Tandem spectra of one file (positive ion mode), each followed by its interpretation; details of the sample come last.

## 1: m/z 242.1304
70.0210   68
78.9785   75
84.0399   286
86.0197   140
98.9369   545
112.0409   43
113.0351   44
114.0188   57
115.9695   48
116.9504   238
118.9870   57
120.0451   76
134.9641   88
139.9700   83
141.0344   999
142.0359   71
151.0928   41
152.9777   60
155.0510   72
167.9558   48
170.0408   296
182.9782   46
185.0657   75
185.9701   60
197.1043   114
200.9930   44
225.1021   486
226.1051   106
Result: Mass differences fit NH3 to 225.1021. Retention 16 s.

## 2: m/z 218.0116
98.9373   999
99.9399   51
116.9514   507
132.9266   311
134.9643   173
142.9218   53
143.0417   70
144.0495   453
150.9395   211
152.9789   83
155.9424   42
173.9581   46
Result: Reads as inorganic or metal-containing ion. Retention 73 s.

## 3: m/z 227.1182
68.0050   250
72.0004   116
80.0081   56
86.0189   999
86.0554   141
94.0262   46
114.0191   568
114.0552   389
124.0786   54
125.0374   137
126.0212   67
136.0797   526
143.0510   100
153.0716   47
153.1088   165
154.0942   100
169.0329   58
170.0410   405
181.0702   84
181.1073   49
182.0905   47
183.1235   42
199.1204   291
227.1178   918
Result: No annotation. Retention 110 s.

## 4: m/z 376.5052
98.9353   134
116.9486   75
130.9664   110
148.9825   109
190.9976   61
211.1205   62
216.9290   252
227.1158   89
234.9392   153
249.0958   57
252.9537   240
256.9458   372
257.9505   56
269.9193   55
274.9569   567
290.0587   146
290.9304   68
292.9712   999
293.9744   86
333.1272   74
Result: Reads as inorganic or metal-containing ion. Retention 122 s.

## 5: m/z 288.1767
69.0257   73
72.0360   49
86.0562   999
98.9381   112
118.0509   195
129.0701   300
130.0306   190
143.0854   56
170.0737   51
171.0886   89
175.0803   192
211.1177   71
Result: By mass alone: 143.0854 C11H11+, 129.0701 C10H9+. Retention 125 s.

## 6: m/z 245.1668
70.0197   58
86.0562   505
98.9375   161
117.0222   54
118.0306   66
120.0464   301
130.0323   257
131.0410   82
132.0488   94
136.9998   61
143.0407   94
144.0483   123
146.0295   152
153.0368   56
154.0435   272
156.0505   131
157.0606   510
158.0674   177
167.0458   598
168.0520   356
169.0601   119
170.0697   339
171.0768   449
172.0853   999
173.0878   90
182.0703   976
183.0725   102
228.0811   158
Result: No confident match or formula. Retention 143 s.

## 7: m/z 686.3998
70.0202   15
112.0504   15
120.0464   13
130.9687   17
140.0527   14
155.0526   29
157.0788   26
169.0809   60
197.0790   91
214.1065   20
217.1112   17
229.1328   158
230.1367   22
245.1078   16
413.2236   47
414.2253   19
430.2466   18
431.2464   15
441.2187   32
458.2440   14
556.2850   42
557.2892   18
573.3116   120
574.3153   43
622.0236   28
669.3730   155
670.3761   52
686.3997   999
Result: Mass differences fit NH3 to 669.3730. By mass alone: 112.0504 C4H6N3O+. Retention 182 s.

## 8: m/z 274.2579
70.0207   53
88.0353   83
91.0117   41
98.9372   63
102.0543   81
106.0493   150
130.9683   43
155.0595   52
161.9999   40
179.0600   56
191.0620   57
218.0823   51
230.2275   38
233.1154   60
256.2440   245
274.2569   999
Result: Unassigned. Retention 256 s.

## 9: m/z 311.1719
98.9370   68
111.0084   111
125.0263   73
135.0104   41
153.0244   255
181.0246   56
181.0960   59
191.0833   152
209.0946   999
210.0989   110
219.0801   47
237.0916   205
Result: By mass alone: 111.0084 C5H3O3+. Formula candidates: C14H23N4O4+ (46% of fragment height). Retention 257 s.

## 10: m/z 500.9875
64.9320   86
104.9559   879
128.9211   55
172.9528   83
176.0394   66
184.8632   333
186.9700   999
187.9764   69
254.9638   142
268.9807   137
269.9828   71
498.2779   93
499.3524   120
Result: Reads as inorganic or metal-containing ion. Retention 375 s.

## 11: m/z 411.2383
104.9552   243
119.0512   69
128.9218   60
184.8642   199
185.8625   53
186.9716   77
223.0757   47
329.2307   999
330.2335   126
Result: Formula candidates: C22H35O7+ (35% of fragment height). Retention 396 s.

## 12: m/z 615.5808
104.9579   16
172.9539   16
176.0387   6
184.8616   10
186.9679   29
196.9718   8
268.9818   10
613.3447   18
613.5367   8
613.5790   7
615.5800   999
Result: Reads as inorganic or metal-containing ion. Retention 544 s.

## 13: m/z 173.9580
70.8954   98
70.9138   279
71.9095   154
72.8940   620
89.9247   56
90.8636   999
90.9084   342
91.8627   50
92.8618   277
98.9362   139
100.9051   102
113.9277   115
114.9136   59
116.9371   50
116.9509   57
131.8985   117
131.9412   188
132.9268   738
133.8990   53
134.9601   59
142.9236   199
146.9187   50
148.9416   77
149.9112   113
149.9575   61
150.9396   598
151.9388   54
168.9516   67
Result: Reads as inorganic or metal-containing ion. Retention 576 s.

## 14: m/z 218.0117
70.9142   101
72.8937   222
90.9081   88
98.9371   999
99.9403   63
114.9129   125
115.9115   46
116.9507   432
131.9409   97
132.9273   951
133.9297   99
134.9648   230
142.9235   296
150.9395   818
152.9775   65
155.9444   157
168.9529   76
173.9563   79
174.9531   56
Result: Reads as inorganic or metal-containing ion. Retention 583 s.

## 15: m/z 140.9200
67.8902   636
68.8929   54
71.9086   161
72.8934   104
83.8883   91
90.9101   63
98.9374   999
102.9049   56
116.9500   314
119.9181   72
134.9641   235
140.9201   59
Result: Reads as inorganic or metal-containing ion. Retention 588 s.

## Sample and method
Organism: Paenibacillus
MS platform: impact HD
Run details: medium: BHI; material: bacterial culture extract; time: 96 h
Data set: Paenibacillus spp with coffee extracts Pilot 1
